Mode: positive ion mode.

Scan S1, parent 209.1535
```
    209.1534,599 precursor
    166.1306,143
    165.1273,999 C11H17O+
    153.0909,184 C9H13O2+
    151.1116,128 C10H15O+
    149.1324,110 C11H17+
    149.0959,141 C10H13O+
    149.0596,609
    133.1012,121
    123.0805,128 C8H11O+
    121.1013,158 C9H13+
    109.1015,117 C8H13+
    109.0650,147 C7H9O+
    107.0858,153 C8H11+
    105.0338,254 C7H5O+
    99.0444,170 C5H7O2+
    95.0496,105 C6H7O+
    93.0703,125 C7H9+
```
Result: Likely formula C13H20O2 ([M+H]+, ion C13H21O2+). Retention 3.2 min.

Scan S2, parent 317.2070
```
    317.2077,55 precursor
    243.1780,179
    242.1747,999 C13H24NO3+
    185.0388,44
    177.0868,30
    158.9964,22
    149.0595,20
    107.0494,187 C7H7O+
    102.0553,38
    99.0444,27
```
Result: Ion formula probably C15H29N2O5+. Another ion of the same compound would help confirm this. Retention 3.3 min.

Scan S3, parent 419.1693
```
    383.1483,154 C22H23O6+
    351.1224,89 C21H19O5+
    343.1169,103 C19H19O6+
    331.1133,282
    330.1093,999 C18H18O6+•
    323.1269,67 C20H19O4+
    316.0895,138
    315.0858,572 C17H15O6+
    247.0965,128 C14H15O4+
    217.0858,258 C13H13O3+
    205.0858,311 C12H13O3+
    187.0751,65 C12H11O2+
    173.0596,182 C11H9O2+
    167.0702,487 C9H11O3+
    159.0805,65 C11H11O+
    145.0647,65 C10H9O+
    107.0494,95 C7H7O+
    89.0602,85 C4H9O2+
```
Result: Likely syringaresinol, COc1cc(C2OCC3C(c4cc(OC)c(O)c(OC)c4)OCC23)cc(OC)c1O or a close isomer (C22H26O8, [M+H]+). Retention 3.3 min.
Candidates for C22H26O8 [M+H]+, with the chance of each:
  syringaresinol, COc1cc(C2OCC3C(c4cc(OC)c(O)c(OC)c4)OCC23)cc(OC)c1O 33%
  not listed 67%

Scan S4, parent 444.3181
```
    444.3174,256 precursor
    427.1240,101
    177.1123,135 C8H17O4+
    175.1352,170 C12H17N+•
    147.1015,377 C7H15O3+
    133.0860,389
    131.1067,426 C7H15O2+
    125.0962,120 C8H13O+
    123.0443,153 C7H7O2+
    117.0913,100 C6H13O2+
    107.0860,87 C8H11+
    107.0495,185 C7H7O+
    103.0757,999 C5H11O2+
    99.0444,103 C5H7O2+
    95.0495,82 C6H7O+
    89.0602,942 C4H9O2+
    87.0809,266 C5H11O+
    87.0446,138 C4H7O2+
```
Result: Likely formula C20H42O9 ([M+NH4]+, ion C20H46NO9+). Likely class: Organooxygen compounds. Retention 3.3 min.

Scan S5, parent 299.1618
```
    299.1632,326 precursor
    200.0764,87
    199.0729,999 C6H16O5P+
    198.1849,72
    143.0103,188 C2H8O5P+
    125.0977,84
    123.0442,89 C7H7O2+
    111.0444,113 C6H7O2+
    109.1014,101 C8H13+
    109.0651,71 C7H9O+
    107.0495,389 C7H7O+
    101.0965,540 C6H13O+
    99.0444,187 C5H7O2+
    98.9846,160 H4O4P+
    95.0870,86
    95.0497,69 C6H7O+
    83.0861,315 C6H11+
    81.0704,114 C6H9+
```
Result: Tentatively Bis(2-butoxyethyl) hydrogen phosphate, CCCCOCCOP(=O)(O)OCCOCCCC (C12H27O6P, [M+H]+). Retention 3.3 min.
Candidates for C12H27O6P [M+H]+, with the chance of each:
  Bis(2-butoxyethyl) hydrogen phosphate, CCCCOCCOP(=O)(O)OCCOCCCC 59%
  not listed 41%

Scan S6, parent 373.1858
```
    373.1908,262
    311.2211,334
    293.2107,231
    242.1747,999
    227.1274,188 C12H19O4+
    211.1690,240 C13H23O2+
    193.1586,142 C13H21O+
    189.1120,276 C9H17O4+
    151.0389,113 C8H7O3+
    147.0670,92
    129.0546,205 C6H9O3+
    125.0962,428 C8H13O+
    111.0443,344 C6H7O2+
    107.0858,158 C8H11+
    101.0601,277 C5H9O2+
    97.1015,278 C7H13+
    83.0861,106 C6H11+
    83.0497,109 C5H7O+
```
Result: Likely formula C18H28O8 ([M+H]+, ion C18H29O8+). A better scan would help confirm this. Retention 3.4 min.

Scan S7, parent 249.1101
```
    249.1097,999 precursor
    233.1534,70
    231.1378,57
    189.1298,53
    149.0981,54
    145.1029,59
    135.0821,54
    133.1014,82
    131.0857,59 C10H11+
    123.0805,60 C8H11O+
    121.1011,69 C9H13+
    119.0856,53 C9H11+
    107.0859,61 C8H11+
    105.0702,73 C8H9+
    99.0443,70 C5H7O2+
    95.0859,55 C7H11+
    95.0496,61 C6H7O+
    93.0703,77 C7H9+
```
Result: Likely formula C12H18O4 ([M+Na]+, ion C12H18NaO4+). A better scan would help confirm this. Retention 3.4 min.

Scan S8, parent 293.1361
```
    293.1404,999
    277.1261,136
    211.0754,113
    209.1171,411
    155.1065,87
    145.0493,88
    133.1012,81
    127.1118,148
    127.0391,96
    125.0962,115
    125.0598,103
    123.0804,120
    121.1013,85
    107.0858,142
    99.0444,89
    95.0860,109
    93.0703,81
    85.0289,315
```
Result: By mass alone: 127.1118 C8H15O+, 127.0391 C6H7O3+, 125.0962 C8H13O+, 125.0598 C7H9O2+, 123.0804 C8H11O+, 121.1013 C9H13+, 107.0858 C8H11+, 99.0444 C5H7O2+, 95.0860 C7H11+, 93.0703 C7H9+, 85.0289 C4H5O2+. No confident formula. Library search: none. Retention 3.4 min.

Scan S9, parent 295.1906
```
    295.1927,171 precursor
    277.1840,126
    210.1204,135
    209.1171,999 C12H17O3+
    191.1067,155 C12H15O2+
    181.1222,109 C11H17O2+
    163.1116,183 C11H15O+
    133.0649,110 C9H9O+
    127.1118,194 C8H15O+
    125.0598,236 C7H9O2+
    123.0806,141 C8H11O+
    121.1013,148 C9H13+
    107.0857,127 C8H11+
    107.0495,115 C7H7O+
    103.0757,133 C5H11O2+
    95.0859,154 C7H11+
    93.0703,127 C7H9+
    89.0602,112
```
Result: Likely formula C17H26O4 ([M+H]+, ion C17H27O4+). Retention 3.5 min.

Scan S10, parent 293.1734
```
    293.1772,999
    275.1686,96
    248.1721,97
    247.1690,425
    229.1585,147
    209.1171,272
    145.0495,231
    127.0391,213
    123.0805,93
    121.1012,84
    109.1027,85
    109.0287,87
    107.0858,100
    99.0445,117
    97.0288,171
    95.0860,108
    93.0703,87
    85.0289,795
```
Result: Neutral losses: CH2O2 to 247.1690, CH2O2 + H2O to 229.1585. Ranked ion formulas (unconfirmed): C17H25O4+ 0.61. The first would be C17H24O4 as [M+H]+. Under C17H25O4+: assigned ions: 247.1690 C16H23O2+, 229.1585 C16H21O+, 209.1171 C12H17O3+, 145.0495 C6H9O4+, 127.0391 C6H7O3+, 123.0805 C8H11O+, 121.1012 C9H13+, 109.0287 C6H5O2+, 107.0858 C8H11+, 99.0445 C5H7O2+, 97.0288 C5H5O2+, 95.0860 C7H11+, 93.0703 C7H9+, 85.0289 C4H5O2+. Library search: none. Retention 3.5 min.

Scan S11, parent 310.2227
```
    247.1011,90
    191.0386,26
    182.0333,47
    180.0865,34
    163.0600,64 C6H11O5+
    161.0279,36
    152.0228,26
    146.0528,40
    145.0494,538 C6H9O4+
    128.0423,28
    127.0390,350 C6H7O3+
    109.0286,76 C6H5O2+
    99.0444,60 C5H7O2+
    97.0288,219 C5H5O2+
    91.0394,84 C3H7O3+
    86.0322,50
    85.0289,999 C4H5O2+
    81.0340,26
```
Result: [M+NH4]+ of C14H28O6; a weak lead is Octyl beta-D-glucopyranoside, CCCCCCCCOC1OC(CO)C(O)C(O)C1O or something close to it. Retention 3.5 min.

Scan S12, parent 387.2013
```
    387.2001,645 precursor
    285.2613,230
    284.2580,999
    266.2474,154
    227.1273,238 C12H19O4+
    213.1118,390 C11H17O4+
    189.1119,304 C9H17O4+
    175.0964,625 C8H15O4+
    167.0701,272 C9H11O3+
    157.0858,213 C8H13O3+
    143.0702,672 C7H11O3+
    137.0597,184 C8H9O2+
    125.0962,496 C8H13O+
    111.0807,485 C7H11O+
    107.0858,176 C8H11+
    97.1015,355 C7H13+
    97.0651,167 C6H9O+
    83.0860,939 C6H11+
```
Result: Ion formula probably C19H31O8+. A better scan would help confirm this. Retention 3.5 min.

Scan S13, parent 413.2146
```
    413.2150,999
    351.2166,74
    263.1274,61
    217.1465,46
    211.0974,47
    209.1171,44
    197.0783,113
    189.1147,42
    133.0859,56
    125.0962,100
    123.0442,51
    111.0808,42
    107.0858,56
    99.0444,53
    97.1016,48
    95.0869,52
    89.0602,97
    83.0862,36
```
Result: By mass alone: 125.0962 C8H13O+, 123.0442 C7H7O2+, 111.0808 C7H11O+, 107.0858 C8H11+, 99.0444 C5H7O2+, 97.1016 C7H13+, 89.0602 C4H9O2+, 83.0862 C6H11+. Possible markers: 89.0602 (polyethylene glycol unit). No confident formula. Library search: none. Retention 3.5 min.

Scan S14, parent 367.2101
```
    367.2097,999 precursor
    349.2053,66
    337.1076,66
    222.0831,93
    213.1118,78 C11H17O4+
    175.0986,69
    125.0961,69 C8H13O+
    123.0805,71 C8H11O+
    111.0807,75 C7H11O+
    109.1015,65 C8H13+
    109.0652,73 C7H9O+
    107.0858,87 C8H11+
    101.0601,97 C5H9O2+
    99.0444,133 C5H7O2+
    95.0860,92 C7H11+
    93.0703,74 C7H9+
    83.0860,76 C6H11+
    81.0704,97 C6H9+
```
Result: Ion formula probably C20H31O6+. Retention 3.6 min.

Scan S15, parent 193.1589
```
    193.1585,231 precursor
    176.1514,79
    175.1480,450 C13H19+
    161.0596,73
    147.1167,51 C11H15+
    137.0960,56 C9H13O+
    136.1201,132
    135.1168,999 C10H15+
    134.1044,41
    133.1012,345
    133.0648,47
    123.1169,51 C9H15+
    119.0857,183 C9H11+
    107.0858,222 C8H11+
    105.0702,94 C8H9+
    95.0859,60 C7H11+
    93.0703,166 C7H9+
    81.0704,59 C6H9+
```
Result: Likely formula C13H20O ([M+H]+, ion C13H21O+). Retention 3.6 min.
Candidates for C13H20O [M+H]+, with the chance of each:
  Ionone, CC(=O)C=CC1C(C)=CCCC1(C)C 10%
  1-(3-methyl-6-prop-1-en-2-ylcyclohex-2-en-1-yl)propan-2-one, C=C(C)C1CCC(C)=CC1CC(C)=O 5%
  pseudoionone, CC(=O)C=CC=C(C)CCC=C(C)C 4%
  not listed 81%

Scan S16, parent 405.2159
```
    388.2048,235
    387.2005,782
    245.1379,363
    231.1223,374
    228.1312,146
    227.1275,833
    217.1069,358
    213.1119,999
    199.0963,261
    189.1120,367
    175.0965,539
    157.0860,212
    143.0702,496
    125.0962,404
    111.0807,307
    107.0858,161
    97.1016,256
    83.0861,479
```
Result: By mass alone: 157.0860 C8H13O3+, 143.0702 C7H11O3+, 125.0962 C8H13O+, 111.0807 C7H11O+, 107.0858 C8H11+, 97.1016 C7H13+, 83.0861 C6H11+. No confident formula. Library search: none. Retention 3.6 min.

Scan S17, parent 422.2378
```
    388.2044,281
    387.2010,999 C19H31O8+
    369.1908,143 C19H29O7+
    245.1381,509 C12H21O5+
    231.1224,305 C11H19O5+
    228.1309,149
    227.1276,982 C12H19O4+
    217.1068,493 C10H17O5+
    213.1120,672 C11H17O4+
    199.0963,334 C10H15O4+
    189.1120,386 C9H17O4+
    175.0965,326 C8H15O4+
    143.0702,426 C7H11O3+
    125.0962,328 C8H13O+
    111.0807,157 C7H11O+
    103.0757,150 C5H11O2+
    97.1016,172 C7H13+
    83.0861,217 C6H11+
```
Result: Ion formula probably C19H36NO9+. Retention 3.6 min.

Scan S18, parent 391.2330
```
    374.2262,133
    373.2225,466 C19H33O7+
    355.2118,162 C19H31O6+
    245.1381,321 C12H21O5+
    231.1223,248 C11H19O5+
    227.1275,168 C12H19O4+
    217.1431,250 C11H21O4+
    213.1119,166 C11H17O4+
    203.1276,168 C10H19O4+
    189.1120,224 C9H17O4+
    175.0964,385 C8H15O4+
    157.0860,145 C8H13O3+
    149.0233,999 C8H5O3+
    125.0962,366 C8H13O+
    111.0807,254 C7H11O+
    107.0858,126 C8H11+
    97.1016,253 C7H13+
    83.0861,436 C6H11+
```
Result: Ion formula probably C19H35O8+. Retention 3.6 min.

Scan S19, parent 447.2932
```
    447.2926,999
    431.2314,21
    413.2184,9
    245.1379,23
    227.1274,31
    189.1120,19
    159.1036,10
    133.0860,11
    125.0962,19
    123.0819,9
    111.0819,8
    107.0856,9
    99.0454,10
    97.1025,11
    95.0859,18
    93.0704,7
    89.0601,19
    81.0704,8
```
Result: By mass alone: 125.0962 C8H13O+, 107.0856 C8H11+, 95.0859 C7H11+, 93.0704 C7H9+, 89.0601 C4H9O2+, 81.0704 C6H9+. Possible markers: 89.0601 (polyethylene glycol unit). No confident formula. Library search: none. Retention 3.6 min.

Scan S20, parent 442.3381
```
    426.3138,44
    425.3105,133 C21H45O8+
    291.2167,25
    251.1850,42 C12H27O5+
    234.1776,24
    233.1745,151 C12H25O4+
    176.1362,50
    175.1328,436 C9H19O3+
    167.9935,73
    147.1015,24
    133.0860,33
    118.0945,76
    117.0912,999 C6H13O2+
    115.0756,90 C6H11O2+
    103.0757,63 C5H11O2+
    101.0965,36
    99.0808,50 C6H11O+
    89.0602,61 C4H9O2+
```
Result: [M+NH4]+ of C21H44O8, probably PPG (7), CC(O)COC(C)COC(C)COC(C)COC(C)COC(C)COC(C)CO. Likely class: Organooxygen compounds. Retention 3.6 min.
Candidates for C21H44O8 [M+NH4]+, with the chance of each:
  PPG (7), CC(O)COC(C)COC(C)COC(C)COC(C)COC(C)COC(C)CO 73%
  CC(O)COCC(C)OCC(C)OCC(C)OCC(C)OCC(C)OCC(C)O 4%
  not listed 23%

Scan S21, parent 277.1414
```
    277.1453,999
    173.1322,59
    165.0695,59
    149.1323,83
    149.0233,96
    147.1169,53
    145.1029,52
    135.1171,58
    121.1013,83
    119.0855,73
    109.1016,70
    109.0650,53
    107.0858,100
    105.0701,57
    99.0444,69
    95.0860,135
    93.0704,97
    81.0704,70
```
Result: By mass alone: 173.1322 C13H17+, 149.1323 C11H17+, 147.1169 C11H15+, 135.1171 C10H15+, 121.1013 C9H13+, 119.0855 C9H11+, 109.1016 C8H13+, 109.0650 C7H9O+, 107.0858 C8H11+, 105.0701 C8H9+, 99.0444 C5H7O2+, 95.0860 C7H11+, 93.0704 C7H9+, 81.0704 C6H9+. No confident formula. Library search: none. Retention 3.6 min.

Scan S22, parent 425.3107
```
    233.1743,57 C12H25O4+
    175.1328,286 C9H19O3+
    167.9936,45
    151.0388,43 C8H7O3+
    133.0860,47
    125.0961,51 C8H13O+
    118.0945,69
    117.0912,999 C6H13O2+
    115.0756,94 C6H11O2+
    109.0650,50 C7H9O+
    107.0858,59 C8H11+
    99.0808,73 C6H11O+
    99.0444,57 C5H7O2+
    97.0651,43 C6H9O+
    95.0860,42 C7H11+
    95.0497,42 C6H7O+
    89.0602,72 C4H9O2+
    83.0497,44 C5H7O+
```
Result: Likely PPG (7), CC(O)COC(C)COC(C)COC(C)COC(C)COC(C)COC(C)CO or a close isomer (C21H44O8, [M+H]+). Likely class: Organooxygen compounds. Retention 3.6 min.
Candidates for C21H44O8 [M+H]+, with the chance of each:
  PPG (7), CC(O)COC(C)COC(C)COC(C)COC(C)COC(C)COC(C)CO 34%
  OCCCOCCCOCCCOCCCOCCCOCCCOCCCO 5%
  CC(O)COCC(C)OCC(C)OCC(C)OCC(C)OCC(C)OCC(C)O 4%
  not listed 57%

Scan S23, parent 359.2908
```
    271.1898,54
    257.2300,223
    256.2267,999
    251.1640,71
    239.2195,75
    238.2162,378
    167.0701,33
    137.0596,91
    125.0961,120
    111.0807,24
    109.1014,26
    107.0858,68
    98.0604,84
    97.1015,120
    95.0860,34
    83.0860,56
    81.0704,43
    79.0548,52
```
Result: By mass alone: 125.0961 C8H13O+, 107.0858 C8H11+, 98.0604 C5H8NO+, 97.1015 C7H13+, 83.0860 C6H11+, 79.0548 C6H7+. Ranked ion formulas (unconfirmed): C19H39N2O4+ 0.32. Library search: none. Retention 3.6 min.

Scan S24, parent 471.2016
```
    310.1516,294
    309.1481,999 C20H21O3+
    291.1113,71
    277.1216,93 C19H17O2+
    235.0750,134 C16H11O2+
    229.0857,74 C14H13O3+
    185.0962,80 C13H13O+
    162.0674,165 C10H10O2+•
    161.0597,139 C10H9O2+
    147.0803,80 C10H11O+
    145.0513,97
    137.0596,191 C8H9O2+
    133.0859,97
    133.0648,145 C9H9O+
    117.0912,109 C6H13O2+
    107.0495,131 C7H7O+
    89.0602,161 C4H9O2+
    85.0289,135 C4H5O2+
```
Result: Ion formula probably C26H31O8+. Retention 3.6 min.

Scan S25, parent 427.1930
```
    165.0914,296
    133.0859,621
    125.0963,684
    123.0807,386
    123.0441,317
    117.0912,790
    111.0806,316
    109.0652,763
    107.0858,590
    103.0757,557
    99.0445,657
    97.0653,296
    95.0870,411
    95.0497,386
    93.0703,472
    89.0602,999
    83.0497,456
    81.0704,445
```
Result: By mass alone: 125.0963 C8H13O+, 123.0807 C8H11O+, 123.0441 C7H7O2+, 117.0912 C6H13O2+, 111.0806 C7H11O+, 109.0652 C7H9O+, 107.0858 C8H11+, 103.0757 C5H11O2+, 99.0445 C5H7O2+, 97.0653 C6H9O+, 95.0497 C6H7O+, 93.0703 C7H9+, 89.0602 C4H9O2+, 83.0497 C5H7O+, 81.0704 C6H9+. Possible markers: 89.0602 (polyethylene glycol unit). Ranked ion formulas (unconfirmed): C19H32NaO9+ 0.08. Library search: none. Retention 3.6 min.

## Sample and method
Listed for the study as a whole: Homo sapiens, environmental samples
Instrument: Orbitrap (Q-Exactive)
Preparation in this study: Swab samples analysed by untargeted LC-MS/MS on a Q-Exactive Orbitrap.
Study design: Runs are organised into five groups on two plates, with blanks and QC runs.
Material: swab
